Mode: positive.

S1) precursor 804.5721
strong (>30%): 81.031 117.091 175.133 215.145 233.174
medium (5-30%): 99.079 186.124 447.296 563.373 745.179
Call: Low-mass fragments fit 117.091 C6H13O2+. Eluted at 8.7 min.

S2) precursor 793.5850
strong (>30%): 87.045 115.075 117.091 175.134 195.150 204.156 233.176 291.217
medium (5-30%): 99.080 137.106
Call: Low-mass fragments fit 117.091 C6H13O2+, 115.075 C6H11O2+. Eluted at 8.8 min.

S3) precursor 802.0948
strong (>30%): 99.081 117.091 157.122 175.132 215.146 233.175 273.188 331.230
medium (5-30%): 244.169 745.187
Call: Low-mass fragments fit 117.091 C6H13O2+, 99.081 C6H11O+. Eluted at 8.8 min.

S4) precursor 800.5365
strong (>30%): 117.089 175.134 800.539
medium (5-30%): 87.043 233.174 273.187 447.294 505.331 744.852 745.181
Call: Low-mass fragments fit 87.043 C4H7O2+. Eluted at 8.8 min.

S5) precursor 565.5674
strong (>30%): 282.280 [C18H36NO+] 310.311 [C20H40NO+] 565.567 [C36H73N2O2+ (precursor)]
medium (5-30%): 281.296 [C18H37N2+] 283.282 299.307 [C18H39N2O+] 309.327 [C20H41N2+] 311.314 327.335 [C20H43N2O+]
weak (<5%): 300.311
Call: Likely N-[2-(hexadecanoylamino)ethyl]octadecanamide, CCCCCCCCCCCCCCCCCC(=O)NCCNC(=O)CCCCCCCCCCCCCCC or a close isomer (C36H72N2O2, [M+H]+). Likely class: Fatty Acyls. Estimated probability 0.73. Eluted at 9.0 min.
Candidates for C36H72N2O2 [M+H]+, with the chance of each: N-[2-(hexadecanoylamino)ethyl]octadecanamide, CCCCCCCCCCCCCCCCCC(=O)NCCNC(=O)CCCCCCCCCCCCCCC 0.73; not listed 0.27

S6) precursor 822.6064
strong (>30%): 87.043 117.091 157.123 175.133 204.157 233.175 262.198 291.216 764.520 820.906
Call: Low-mass fragments fit 117.091 C6H13O2+. Eluted at 9.0 min.

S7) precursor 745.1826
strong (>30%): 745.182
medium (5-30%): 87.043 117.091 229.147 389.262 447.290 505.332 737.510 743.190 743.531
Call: Low-mass fragments fit 117.091 C6H13O2+, 87.043 C4H7O2+. Eluted at 8.8 min.

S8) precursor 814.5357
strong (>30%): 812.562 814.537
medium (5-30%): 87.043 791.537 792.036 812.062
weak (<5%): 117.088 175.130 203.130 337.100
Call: Low-mass fragments fit 87.043 C4H7O2+. Eluted at 9.0 min.

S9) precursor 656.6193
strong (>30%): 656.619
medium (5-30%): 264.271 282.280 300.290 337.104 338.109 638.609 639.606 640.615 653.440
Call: Ion formula C40H82NO5+; adduct and structure open. A better scan would help confirm this. Eluted at 9.0 min.

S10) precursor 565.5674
strong (>30%): 282.279 [C18H36NO+] 310.311 [C20H40NO+] 565.568 [C36H73N2O2+ (precursor)]
medium (5-30%): 281.295 [C18H37N2+] 283.284 299.305 [C18H39N2O+] 309.327 [C20H41N2+] 311.315 327.338 [C20H43N2O+]
weak (<5%): 328.340
Call: Likely N-[2-(hexadecanoylamino)ethyl]octadecanamide, CCCCCCCCCCCCCCCCCC(=O)NCCNC(=O)CCCCCCCCCCCCCCC or a close isomer (C36H72N2O2, [M+H]+). Likely class: Fatty Acyls. Estimated probability 0.73. Eluted at 8.9 min.
Candidates for C36H72N2O2 [M+H]+, with the chance of each: N-[2-(hexadecanoylamino)ethyl]octadecanamide, CCCCCCCCCCCCCCCCCC(=O)NCCNC(=O)CCCCCCCCCCCCCCC 0.73; not listed 0.27

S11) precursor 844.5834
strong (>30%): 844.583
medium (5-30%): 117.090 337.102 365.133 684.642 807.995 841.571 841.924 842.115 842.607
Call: No annotation. Eluted at 8.8 min.

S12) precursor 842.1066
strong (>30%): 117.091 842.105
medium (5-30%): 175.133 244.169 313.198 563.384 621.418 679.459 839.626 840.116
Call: Low-mass fragments fit 117.091 C6H13O2+. Eluted at 8.9 min.

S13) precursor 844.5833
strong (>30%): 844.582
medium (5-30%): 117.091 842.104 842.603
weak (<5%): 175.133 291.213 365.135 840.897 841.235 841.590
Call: Low-mass fragments fit 117.091 C6H13O2+. Eluted at 8.9 min.

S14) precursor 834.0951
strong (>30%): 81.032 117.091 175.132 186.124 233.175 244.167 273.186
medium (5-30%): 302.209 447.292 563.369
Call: No confident match or formula. Eluted at 8.9 min.

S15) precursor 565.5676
strong (>30%): 282.279 [C18H36NO+] 310.311 [C20H40NO+] 565.568 [C36H73N2O2+ (precursor)]
medium (5-30%): 281.292 283.284 299.304 [C18H39N2O+] 309.326 [C20H41N2+] 311.312 327.338 [C20H43N2O+] 328.337
Call: Likely N-[2-(hexadecanoylamino)ethyl]octadecanamide, CCCCCCCCCCCCCCCCCC(=O)NCCNC(=O)CCCCCCCCCCCCCCC or a close isomer (C36H72N2O2, [M+H]+). Estimated probability 0.71. Eluted at 8.9 min.
Candidates for C36H72N2O2 [M+H]+, with the chance of each: N-[2-(hexadecanoylamino)ethyl]octadecanamide, CCCCCCCCCCCCCCCCCC(=O)NCCNC(=O)CCCCCCCCCCCCCCC 0.71; not listed 0.29

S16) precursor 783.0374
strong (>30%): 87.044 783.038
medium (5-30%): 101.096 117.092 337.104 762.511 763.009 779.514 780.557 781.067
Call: Low-mass fragments fit 87.044 C4H7O2+. Eluted at 8.8 min.

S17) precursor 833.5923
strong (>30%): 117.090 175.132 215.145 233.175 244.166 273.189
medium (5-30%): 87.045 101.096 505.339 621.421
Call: Low-mass fragments fit 101.096 C6H13O+, 87.045 C4H7O2+. Eluted at 8.9 min.

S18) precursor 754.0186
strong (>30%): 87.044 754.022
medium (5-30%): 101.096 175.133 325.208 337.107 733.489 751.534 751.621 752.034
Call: Low-mass fragments fit 87.044 C4H7O2+. Eluted at 8.7 min.

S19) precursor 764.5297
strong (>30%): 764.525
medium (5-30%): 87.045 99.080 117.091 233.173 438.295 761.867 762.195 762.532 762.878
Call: Low-mass fragments fit 99.080 C6H11O+, 87.045 C4H7O2+. Eluted at 9.0 min.

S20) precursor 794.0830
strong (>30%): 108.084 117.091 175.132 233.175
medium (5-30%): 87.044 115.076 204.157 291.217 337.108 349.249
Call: Low-mass fragments fit 87.044 C4H7O2+. Eluted at 8.7 min.

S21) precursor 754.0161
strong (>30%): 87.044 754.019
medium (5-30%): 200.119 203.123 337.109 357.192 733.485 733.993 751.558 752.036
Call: Low-mass fragments fit 87.044 C4H7O2+. Eluted at 8.7 min.

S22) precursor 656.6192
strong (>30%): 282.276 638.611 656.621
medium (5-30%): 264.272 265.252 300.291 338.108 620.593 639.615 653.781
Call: Best ion formula, uncertain: C40H82NO5+. Eluted at 9.0 min.

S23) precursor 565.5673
strong (>30%): 282.280 [C18H36NO+] 310.310 [C20H40NO+] 565.566 [C36H73N2O2+ (precursor)]
medium (5-30%): 281.295 [C18H37N2+] 283.282 299.305 [C18H39N2O+] 309.326 [C20H41N2+] 311.314 327.336 [C20H43N2O+]
weak (<5%): 563.365
Call: Likely N-[2-(hexadecanoylamino)ethyl]octadecanamide, CCCCCCCCCCCCCCCCCC(=O)NCCNC(=O)CCCCCCCCCCCCCCC or a close isomer (C36H72N2O2, [M+H]+). Estimated probability 0.72. Eluted at 8.9 min.
Candidates for C36H72N2O2 [M+H]+, with the chance of each: N-[2-(hexadecanoylamino)ethyl]octadecanamide, CCCCCCCCCCCCCCCCCC(=O)NCCNC(=O)CCCCCCCCCCCCCCC 0.72; not listed 0.28

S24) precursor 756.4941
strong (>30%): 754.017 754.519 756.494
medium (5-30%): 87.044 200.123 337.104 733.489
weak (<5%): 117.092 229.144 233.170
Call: Low-mass fragments fit 87.044 C4H7O2+. Eluted at 8.7 min.

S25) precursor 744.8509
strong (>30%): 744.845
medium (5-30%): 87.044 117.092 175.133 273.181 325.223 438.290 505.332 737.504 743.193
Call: Low-mass fragments fit 87.044 C4H7O2+. Eluted at 8.7 min.

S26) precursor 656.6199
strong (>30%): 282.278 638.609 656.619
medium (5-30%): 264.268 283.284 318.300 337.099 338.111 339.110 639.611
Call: Likely formula C40H81NO5 ([M+H]+, ion C40H82NO5+). Eluted at 9.0 min.

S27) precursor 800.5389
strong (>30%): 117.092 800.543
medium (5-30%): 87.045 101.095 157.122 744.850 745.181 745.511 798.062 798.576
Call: Best ion formula, uncertain: C43H79NO10P+. A better scan would help confirm this. Eluted at 8.8 min.

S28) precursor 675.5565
strong (>30%): 357.279 [C24H37O2+]
medium (5-30%): 283.263 [C18H35O2+] 337.104 339.266 [C24H35O+] 358.282 365.135 375.290 [C24H39O3+]
weak (<5%): 195.139 265.251 284.266
Call: Best ion formula, uncertain: C42H75O6+. Estimated probability 0.68. Eluted at 8.9 min.
Candidates for C42H74O6 [M+H]+, with the chance of each: CCCCCCC(O)CCCCCCCCCCC(=O)OC1CCC2(C)C(CCC3C2CC(O)C2(C)C(C(C)CCC(=O)O)CCC32)C1 (in silico) 0.07; CCCCCCC(O)CCCCCCCCCCC(=O)OC1CCC2(C)C(C1)CC(O)C1C2CCC2(C)C(C(C)CCC(=O)O)CCC12 (in silico) 0.04; not listed 0.89

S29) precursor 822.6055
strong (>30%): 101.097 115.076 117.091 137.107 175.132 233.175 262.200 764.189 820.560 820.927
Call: Low-mass fragments fit 137.107 C8H13N2+, 117.091 C6H13O2+, 101.097 C6H13O+. Eluted at 8.9 min.

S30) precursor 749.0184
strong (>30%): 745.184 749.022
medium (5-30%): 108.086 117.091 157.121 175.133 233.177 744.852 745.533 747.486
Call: Low-mass fragments fit 117.091 C6H13O2+. Eluted at 9.1 min.

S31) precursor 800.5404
strong (>30%): 117.089 175.133 [C9H19O3+] 186.124 215.143 [C15H19O+] 447.293 505.337 679.457 745.181 798.568 800.546 [C43H79NO10P+ (precursor)]
Call: Best ion formula, uncertain: C43H79NO10P+. A better scan would help confirm this. Estimated probability 0.72. Eluted at 8.8 min.

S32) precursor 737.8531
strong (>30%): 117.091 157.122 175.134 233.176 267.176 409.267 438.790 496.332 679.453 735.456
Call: Low-mass fragments fit 157.122 C9H17O2+, 117.091 C6H13O2+. Eluted at 8.7 min.

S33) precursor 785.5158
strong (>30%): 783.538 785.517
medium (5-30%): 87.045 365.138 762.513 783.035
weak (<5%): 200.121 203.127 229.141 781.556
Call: Low-mass fragments fit 87.045 C4H7O2+. Eluted at 8.8 min.

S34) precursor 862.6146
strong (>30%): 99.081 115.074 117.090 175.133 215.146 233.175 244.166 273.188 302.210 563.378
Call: Low-mass fragments fit 99.081 C6H11O+. Eluted at 9.1 min.

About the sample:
Organism or sample type: Homo sapiens
Mass spectrometer: maXis
Preparation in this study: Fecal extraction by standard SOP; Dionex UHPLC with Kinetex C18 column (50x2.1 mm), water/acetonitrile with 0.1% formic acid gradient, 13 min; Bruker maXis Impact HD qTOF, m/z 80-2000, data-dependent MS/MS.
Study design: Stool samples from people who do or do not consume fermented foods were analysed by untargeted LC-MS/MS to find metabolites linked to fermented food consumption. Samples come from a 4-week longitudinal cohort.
Run details: material: feces
Data set: Danone fermentation study
Tags: fecal, fermentation, fermented foods
